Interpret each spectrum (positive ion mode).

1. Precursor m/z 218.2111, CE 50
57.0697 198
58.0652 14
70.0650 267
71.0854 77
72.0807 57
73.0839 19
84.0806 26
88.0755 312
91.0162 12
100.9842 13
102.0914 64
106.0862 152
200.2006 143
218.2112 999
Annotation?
Tentatively 2-[2-hydroxyethyl(octyl)amino]ethanol, CCCCCCCCN(CCO)CCO (C12H27NO2, [M+H]+). Class: Organonitrogen compounds. Retention 53 s.
Annotated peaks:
- 57.0697: C4H9+ (C8H19NO2 lost)
- 58.0652: C3H8N+ (C9H20O2 lost)
- 70.0650: C4H8N+ (C8H20O2 lost)
- 71.0854: C5H11+ (C7H17NO2 lost)
- 72.0807: C4H10N+ (C8H18O2 lost)
- 84.0806: C5H10N+ (C7H18O2 lost)
- 88.0755: C4H10NO+ (C8H18O lost)
- 102.0914: C5H12NO+ (C7H16O lost)
- 106.0862: C4H12NO2+ (C8H16 lost)
- 200.2006: C12H26NO+ (H2O lost)
- 218.2112: precursor
Structure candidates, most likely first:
- 2-[2-hydroxyethyl(octyl)amino]ethanol, CCCCCCCCN(CCO)CCO as [M+H]+, p=0.59
- Dodecanoic acid, CCCCCCCCCCCC(=O)O as [M+NH4]+, p=0.07
- something else, p=0.34

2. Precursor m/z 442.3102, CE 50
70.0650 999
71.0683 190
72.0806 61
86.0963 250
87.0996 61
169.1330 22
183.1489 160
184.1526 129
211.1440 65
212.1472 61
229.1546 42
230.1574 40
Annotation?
Ion C22H41N4O5+, likely [M+H]+ of C22H40N4O5; structure open. What was isolated is the M+1 isotope of that ion. Retention 52 s.

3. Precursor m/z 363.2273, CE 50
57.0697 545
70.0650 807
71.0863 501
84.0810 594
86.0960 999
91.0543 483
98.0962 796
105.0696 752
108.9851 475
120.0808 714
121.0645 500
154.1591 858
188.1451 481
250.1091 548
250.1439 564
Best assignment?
Best ion formula, uncertain: C20H31N2O4+. Retention 51 s.
Annotated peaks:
- 57.0697: C4H9+
- 70.0650: C4H8N+
- 71.0863: C5H11+
- 84.0810: C5H10N+
- 86.0960: C5H12N+
- 91.0543: C7H7+
- 98.0962: C6H12N+
- 105.0696: C8H9+
- 120.0808: C8H10N+
- 121.0645: C8H9O+
- 154.1591: C10H20N+
- 250.1439: C14H20NO3+ (C6H11NO lost)

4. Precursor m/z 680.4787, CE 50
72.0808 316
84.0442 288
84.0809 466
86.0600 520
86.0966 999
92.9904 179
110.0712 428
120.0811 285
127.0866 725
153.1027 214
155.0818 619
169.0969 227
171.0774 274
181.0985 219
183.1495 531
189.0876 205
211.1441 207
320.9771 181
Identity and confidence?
Best ion formula, uncertain: C42H67NO4P+. A better scan would help confirm this. Retention 51 s.

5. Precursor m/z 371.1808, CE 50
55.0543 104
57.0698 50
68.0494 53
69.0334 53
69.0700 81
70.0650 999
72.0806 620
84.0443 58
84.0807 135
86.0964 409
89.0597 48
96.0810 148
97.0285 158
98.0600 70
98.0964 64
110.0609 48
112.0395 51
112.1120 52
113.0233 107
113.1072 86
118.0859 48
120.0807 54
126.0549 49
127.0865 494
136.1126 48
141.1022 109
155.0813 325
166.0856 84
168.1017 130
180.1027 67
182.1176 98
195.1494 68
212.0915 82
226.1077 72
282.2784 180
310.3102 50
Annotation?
Best ion formula, uncertain: C17H27N2O7+. Retention 53 s.
Annotated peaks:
- 55.0543: C4H7+
- 57.0698: C4H9+
- 68.0494: C4H6N+
- 69.0334: C4H5O+
- 69.0700: C5H9+
- 70.0650: C4H8N+
- 72.0806: C4H10N+
- 84.0443: C4H6NO+
- 84.0807: C5H10N+
- 86.0964: C5H12N+
- 89.0597: C4H9O2+
- 96.0810: C6H10N+
- 97.0285: C5H5O2+
- 98.0600: C5H8NO+
- 98.0964: C6H12N+
- 112.0395: C5H6NO2+
- 112.1120: C7H14N+
- 113.0233: C5H5O3+
- 113.1072: C6H13N2+
- 118.0859: C5H12NO2+
- 120.0807: C8H10N+
- 126.0549: C6H8NO2+
- 127.0865: C6H11N2O+
- 136.1126: C9H14N+
- 141.1022: C7H13N2O+
- 155.0813: C7H11N2O2+
- 166.0856: C9H12NO2+
- 168.1017: C9H14NO2+
- 182.1176: C10H16NO2+ (C7H11NO5 lost)
- 195.1494: C11H19N2O+ (C6H8O6 lost)
- 212.0915: C10H14NO4+ (C7H13NO3 lost)
- 226.1077: C11H16NO4+ (C6H11NO3 lost)

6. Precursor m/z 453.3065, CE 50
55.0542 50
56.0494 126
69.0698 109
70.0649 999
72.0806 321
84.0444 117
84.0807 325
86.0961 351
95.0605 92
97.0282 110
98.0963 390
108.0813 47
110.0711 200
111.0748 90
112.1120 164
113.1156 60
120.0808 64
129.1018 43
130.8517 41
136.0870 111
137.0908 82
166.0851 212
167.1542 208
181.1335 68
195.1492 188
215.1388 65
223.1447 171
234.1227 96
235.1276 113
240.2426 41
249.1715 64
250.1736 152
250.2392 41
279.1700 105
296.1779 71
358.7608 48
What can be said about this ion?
Ranked ion formulas (unconfirmed): C23H41N4O5+ 0.62. Top candidate: [M+H]+ of C23H40N4O5. Assuming C23H41N4O5+: assigned ions: 279.1700 C15H23N2O3+, 249.1715 C13H21N4O+, 240.2426 C14H30N3+, 235.1276 C9H19N2O5+, 234.1227 C12H16N3O2+, 223.1447 C12H19N2O2+, 215.1388 C10H19N2O3+, 195.1492 C11H19N2O+, 181.1335 C10H17N2O+, 167.1542 C10H19N2+, 136.0870 C7H10N3+, 129.1018 C6H13N2O+, 120.0808 C8H10N+, 112.1120 C7H14N+, 110.0711 C5H8N3+, 108.0813 C7H10N+, 98.0963 C6H12N+, 97.0282 C5H5O2+, 95.0605 C5H7N2+, 86.0961 C5H12N+, 84.0807 C5H10N+, 84.0444 C4H6NO+, 72.0806 C4H10N+, 70.0649 C4H8N+, 69.0698 C5H9+, 56.0494 C3H6N+, 55.0542 C4H7+. The spectrum may be mixed. Retention 51 s.

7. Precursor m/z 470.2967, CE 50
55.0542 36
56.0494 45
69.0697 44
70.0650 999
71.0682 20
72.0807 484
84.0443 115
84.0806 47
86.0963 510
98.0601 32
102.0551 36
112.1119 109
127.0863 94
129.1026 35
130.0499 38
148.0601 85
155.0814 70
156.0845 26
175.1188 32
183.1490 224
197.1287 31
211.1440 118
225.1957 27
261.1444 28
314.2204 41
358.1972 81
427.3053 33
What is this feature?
Best ion formula, uncertain: C22H40N5O6+. Retention 52 s.
Annotated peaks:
- 56.0494: C3H6N+
- 69.0697: C5H9+
- 70.0650: C4H8N+
- 72.0807: C4H10N+
- 84.0443: C4H6NO+
- 84.0806: C5H10N+
- 86.0963: C5H12N+
- 112.1119: C7H14N+
- 127.0863: C6H11N2O+
- 148.0601: C5H10NO4+
- 155.0814: C7H11N2O2+
- 183.1490: C10H19N2O+
- 211.1440: C11H19N2O2+
- 358.1972: C16H28N3O6+ (C6H12N2 lost)

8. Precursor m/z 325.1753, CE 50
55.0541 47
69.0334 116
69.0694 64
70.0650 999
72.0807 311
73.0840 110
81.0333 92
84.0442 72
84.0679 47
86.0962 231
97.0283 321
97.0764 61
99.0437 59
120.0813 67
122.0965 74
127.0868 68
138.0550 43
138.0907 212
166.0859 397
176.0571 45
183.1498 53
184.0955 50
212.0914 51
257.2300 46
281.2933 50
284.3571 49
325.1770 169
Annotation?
Ion C16H25N2O5+, likely [M+H]+ of C16H24N2O5; structure open. The spectrum may be mixed. Retention 51 s.
Annotated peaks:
- 55.0541: C4H7+
- 69.0334: C4H5O+
- 69.0694: C5H9+
- 70.0650: C4H8N+
- 72.0807: C4H10N+
- 81.0333: C5H5O+
- 84.0442: C4H6NO+
- 86.0962: C5H12N+
- 97.0283: C5H5O2+
- 97.0764: C5H9N2+
- 99.0437: C5H7O2+
- 120.0813: C8H10N+
- 122.0965: C8H12N+
- 127.0868: C6H11N2O+ (C10H14O4 lost)
- 138.0550: C7H8NO2+ (C9H17NO3 lost)
- 138.0907: C8H12NO+ (C8H13NO4 lost)
- 166.0859: C9H12NO2+ (C7H13NO3 lost)
- 183.1498: C10H19N2O+ (C6H6O4 lost)
- 212.0914: C10H14NO4+ (C6H11NO lost)
- 325.1770: precursor

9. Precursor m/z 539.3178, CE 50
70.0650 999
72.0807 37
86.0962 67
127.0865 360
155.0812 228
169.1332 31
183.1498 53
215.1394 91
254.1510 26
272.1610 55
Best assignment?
Tentatively CCC(C)C(NC(=O)C1CCCN1C(=O)CN)C(=O)NCC(=O)N1CCCC1C(=O)NC(C(=O)O)C(C)C or a related isomer (C25H42N6O7, [M+H]+). Retention 53 s.
Annotated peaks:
- 70.0650: C4H8N+
- 86.0962: C5H12N+
- 127.0865: C6H11N2O+
- 155.0812: C7H11N2O2+
- 183.1498: C10H19N2O+
- 215.1394: C10H19N2O3+
- 272.1610: C12H22N3O4+
Structure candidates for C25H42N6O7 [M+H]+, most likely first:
- CCC(C)C(NC(=O)C1CCCN1C(=O)CN)C(=O)NCC(=O)N1CCCC1C(=O)NC(C(=O)O)C(C)C, p=0.18
- CC(C)CC(NC(=O)C1CCCN1C(=O)CN)C(=O)NCC(=O)N1CCCC1C(=O)NC(C(=O)O)C(C)C (in silico), p=0.05
- something else, p=0.77

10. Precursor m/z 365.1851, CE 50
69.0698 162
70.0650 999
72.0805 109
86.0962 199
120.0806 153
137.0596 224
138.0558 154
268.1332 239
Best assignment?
Best ion formula, uncertain: C22H25N2O3+. Retention 51 s.
Annotated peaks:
- 69.0698: C5H9+
- 70.0650: C4H8N+
- 72.0805: C4H10N+
- 86.0962: C5H12N+
- 120.0806: C8H10N+
- 137.0596: C8H9O2+
- 268.1332: C17H18NO2+ (C5H7NO lost)

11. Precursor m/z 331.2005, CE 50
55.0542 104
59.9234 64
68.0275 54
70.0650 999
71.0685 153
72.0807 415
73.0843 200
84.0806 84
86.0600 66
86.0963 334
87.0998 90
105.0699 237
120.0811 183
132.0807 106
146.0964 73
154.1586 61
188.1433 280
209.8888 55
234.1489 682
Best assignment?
The ion is C19H27N2O3+. A better scan would help confirm this. Retention 51 s.
Annotated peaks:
- 55.0542: C4H7+
- 70.0650: C4H8N+
- 72.0807: C4H10N+
- 84.0806: C5H10N+
- 86.0600: C4H8NO+
- 86.0963: C5H12N+
- 105.0699: C8H9+
- 120.0811: C8H10N+
- 132.0807: C9H10N+ (C10H17NO3 lost)
- 146.0964: C10H12N+ (C9H15NO3 lost)
- 154.1586: C10H20N+ (C9H7NO3 lost)
- 188.1433: C13H18N+ (C6H9NO3 lost)
- 234.1489: C14H20NO2+ (C5H7NO lost)

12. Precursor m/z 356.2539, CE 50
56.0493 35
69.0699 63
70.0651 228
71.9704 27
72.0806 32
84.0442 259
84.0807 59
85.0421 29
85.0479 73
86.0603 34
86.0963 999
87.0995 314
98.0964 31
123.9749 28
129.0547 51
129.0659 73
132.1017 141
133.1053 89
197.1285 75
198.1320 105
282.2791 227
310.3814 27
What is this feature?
Best ion formula, uncertain: C18H34N3O4+. The spectrum may be mixed. Retention 51 s.
Annotated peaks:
- 69.0699: C5H9+
- 70.0651: C4H8N+
- 84.0442: C4H6NO+
- 84.0807: C5H10N+
- 86.0963: C5H12N+
- 129.0547: C6H9O3+
- 129.0659: C5H9N2O2+
- 132.1017: C6H14NO2+
- 197.1285: C10H17N2O2+ (C8H17NO2 lost)

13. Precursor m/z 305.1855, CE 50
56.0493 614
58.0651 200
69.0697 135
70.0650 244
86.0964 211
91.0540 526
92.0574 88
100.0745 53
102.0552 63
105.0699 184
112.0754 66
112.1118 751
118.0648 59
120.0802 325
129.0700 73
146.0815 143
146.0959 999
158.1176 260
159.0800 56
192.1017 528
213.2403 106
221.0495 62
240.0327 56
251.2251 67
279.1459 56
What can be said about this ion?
Best ion formula, uncertain: C17H25N2O3+. Class: Carboxylic acids and derivatives. Retention 51 s.
Annotated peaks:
- 56.0493: C3H6N+
- 58.0651: C3H8N+
- 69.0697: C5H9+
- 70.0650: C4H8N+
- 86.0964: C5H12N+
- 91.0540: C7H7+
- 102.0552: C4H8NO2+
- 105.0699: C8H9+
- 112.0754: C6H10NO+ (C11H15NO2 lost)
- 112.1118: C7H14N+ (C10H11NO3 lost)
- 118.0648: C8H8N+ (C9H17NO3 lost)
- 120.0802: C8H10N+ (C9H15NO3 lost)
- 129.0700: C10H9+ (C7H16N2O3 lost)
- 146.0815: C6H12NO3+ (C11H13N lost)
- 146.0959: C10H12N+ (C7H13NO3 lost)
- 158.1176: C8H16NO2+ (C9H9NO lost)
- 159.0800: C11H11O+ (C6H14N2O2 lost)
- 192.1017: C11H14NO2+ (C6H11NO lost)
Structure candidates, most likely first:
- Ethylaminobenzylmethylcarbonyl group, CCCCC(C(=O)O)N1CCNC(Cc2ccccc2)C1=O as [M+H]+, p=0.22
- CC(C)CC(NCCNC(Cc1ccccc1)C(=O)O)C(=O)O as [M+H-H2O]+ (in silico), p=0.04
- something else, p=0.74

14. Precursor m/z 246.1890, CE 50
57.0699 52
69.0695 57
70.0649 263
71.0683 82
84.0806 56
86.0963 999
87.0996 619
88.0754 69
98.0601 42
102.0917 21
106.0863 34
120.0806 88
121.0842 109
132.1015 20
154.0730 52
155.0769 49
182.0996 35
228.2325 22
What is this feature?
The ion is C12H25N2O3+. What was isolated is the M+1 isotope of that ion. Retention 53 s.

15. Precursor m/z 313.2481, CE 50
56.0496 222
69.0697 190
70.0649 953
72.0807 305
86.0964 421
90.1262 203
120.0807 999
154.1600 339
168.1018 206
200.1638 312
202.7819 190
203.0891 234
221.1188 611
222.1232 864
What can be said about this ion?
Best ion formula, uncertain: C17H33N2O3+. The spectrum may be mixed. Retention 51 s.
Annotated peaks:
- 56.0496: C3H6N+
- 69.0697: C5H9+
- 70.0649: C4H8N+
- 72.0807: C4H10N+
- 86.0964: C5H12N+
- 120.0807: C8H10N+ (C9H23NO3 lost)
- 168.1018: C9H14NO2+ (C8H19NO lost)
- 200.1638: C11H22NO2+ (C6H11NO lost)

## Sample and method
Source: Escherichia coli
MS platform: Thermo Orbitrap Exploris 240
Time: 0 h
Strain: clinical isolate
Dose: 4x MIC
Material: culture supernatant
Title: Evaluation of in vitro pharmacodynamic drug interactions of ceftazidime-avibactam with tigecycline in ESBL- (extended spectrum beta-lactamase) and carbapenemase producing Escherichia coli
